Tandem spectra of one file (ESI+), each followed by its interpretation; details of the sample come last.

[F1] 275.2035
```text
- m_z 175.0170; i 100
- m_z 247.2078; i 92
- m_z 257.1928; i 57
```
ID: C18H27O2+; most likely C18H26O2 as [M+H]+. No structure assigned. Estimated probability 0.83. Eluted at 428 s.
Structure candidates, most likely first: 0.48 Nandrolone, CC12CCC3C4CCC(=O)C=C4CCC3C1CCC2O as [M+H]+; 0.22 CC(=O)C=CC1=CCC2C(C)(C)CCCC2(C)C1C=O as [M+H]+; 0.06 Platencin SL2, C=C1CCC2C(C)(C(=O)O)CCCC2(C)C1CCC(C)=O as [M+H-H2O]+; 0.24 none of these
Assigned peaks: 257.1928 C18H25O+ (loss of H2O); 247.2078 C17H27O+ (loss of CO)

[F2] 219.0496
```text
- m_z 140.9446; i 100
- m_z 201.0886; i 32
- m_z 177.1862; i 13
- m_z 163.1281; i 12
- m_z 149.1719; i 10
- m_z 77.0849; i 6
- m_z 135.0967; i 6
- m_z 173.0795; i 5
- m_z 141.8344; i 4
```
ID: The ion is C12H11O2S+. This scan alone may not settle the call. Much of the strong signal is not assigned to this ion. Eluted at 418 s.

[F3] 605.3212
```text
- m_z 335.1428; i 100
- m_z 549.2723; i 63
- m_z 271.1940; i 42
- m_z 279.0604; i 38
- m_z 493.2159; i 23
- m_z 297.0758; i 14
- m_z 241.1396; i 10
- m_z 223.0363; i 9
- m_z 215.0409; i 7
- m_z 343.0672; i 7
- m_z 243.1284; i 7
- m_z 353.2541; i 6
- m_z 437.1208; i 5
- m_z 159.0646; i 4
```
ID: The ion is C33H51O6P2+. This scan alone may not settle the call. Eluted at 396 s.

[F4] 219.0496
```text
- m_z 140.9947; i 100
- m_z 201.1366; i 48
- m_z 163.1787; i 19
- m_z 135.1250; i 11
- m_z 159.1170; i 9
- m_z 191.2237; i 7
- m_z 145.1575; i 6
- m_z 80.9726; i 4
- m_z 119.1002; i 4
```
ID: The ion is C12H11O2S+. This scan alone may not settle the call. Much of the strong signal is not assigned to this ion. Eluted at 417 s.

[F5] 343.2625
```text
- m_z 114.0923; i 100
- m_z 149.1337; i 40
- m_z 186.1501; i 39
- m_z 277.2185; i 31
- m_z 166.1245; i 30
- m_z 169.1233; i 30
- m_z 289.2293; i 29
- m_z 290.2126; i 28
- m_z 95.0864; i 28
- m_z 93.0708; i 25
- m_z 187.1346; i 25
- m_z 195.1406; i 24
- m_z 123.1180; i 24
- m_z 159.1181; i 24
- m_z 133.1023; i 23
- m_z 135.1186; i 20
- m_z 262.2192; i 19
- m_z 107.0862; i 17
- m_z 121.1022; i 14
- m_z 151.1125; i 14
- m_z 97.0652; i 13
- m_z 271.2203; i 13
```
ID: Mass differences fit 3 H2O to 289.2293. Formula candidates: C18H35N2O4+ (score 0.62, explains 90%). If right, neutral C18H34N2O4, [M+H]+. If C18H35N2O4+: fragment formulas: 289.2293 C18H29N2O+, 271.2203 C18H27N2+, 262.2192 C17H28NO+, 195.1406 C12H19O2+, 187.1346 C10H19O3+, 186.1501 C10H20NO2+, 169.1233 C10H17O2+, 166.1245 C10H16NO+, 159.1181 C12H15+, 151.1125 C10H15O+, 149.1337 C11H17+, 135.1186 C10H15+, 133.1023 C10H13+, 123.1180 C9H15+, 121.1022 C9H13+, 114.0923 C6H12NO+, 107.0862 C8H11+, 97.0652 C6H9O+, 95.0864 C7H11+, 93.0708 C7H9+. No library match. Eluted at 471 s.

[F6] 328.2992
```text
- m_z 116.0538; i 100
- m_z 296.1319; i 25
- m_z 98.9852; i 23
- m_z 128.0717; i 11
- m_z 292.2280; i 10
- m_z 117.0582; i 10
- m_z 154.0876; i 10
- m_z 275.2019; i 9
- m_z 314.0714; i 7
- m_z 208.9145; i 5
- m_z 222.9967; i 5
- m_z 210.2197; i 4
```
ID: By mass alone: 128.0717 C6H10NO2+. No confident formula. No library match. Eluted at 473 s.

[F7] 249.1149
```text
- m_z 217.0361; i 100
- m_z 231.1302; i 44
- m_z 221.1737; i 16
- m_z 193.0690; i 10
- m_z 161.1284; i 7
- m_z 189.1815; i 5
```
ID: Best ion formula, uncertain: C14H17O4+. This scan alone may not settle the call. Much of the strong signal is not assigned to this ion. Eluted at 460 s.

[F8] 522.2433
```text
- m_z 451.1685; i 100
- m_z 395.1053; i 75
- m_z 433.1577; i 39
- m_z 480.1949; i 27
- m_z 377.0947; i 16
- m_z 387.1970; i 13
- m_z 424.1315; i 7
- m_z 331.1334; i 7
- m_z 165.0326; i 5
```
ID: Mass differences fit C3H6 to 480.1949. Formula candidates: C32H32N3O4+ (score 0.42, explains 91%). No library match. Eluted at 436 s.

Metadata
Organism or sample type: Mus musculus
Acquired on: LTQ Orbitrap Velos
Preparation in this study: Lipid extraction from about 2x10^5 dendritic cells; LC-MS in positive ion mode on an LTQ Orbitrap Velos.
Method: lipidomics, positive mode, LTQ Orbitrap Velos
Treatment: untreated
Time: 0 h
Material: dendritic cells
Data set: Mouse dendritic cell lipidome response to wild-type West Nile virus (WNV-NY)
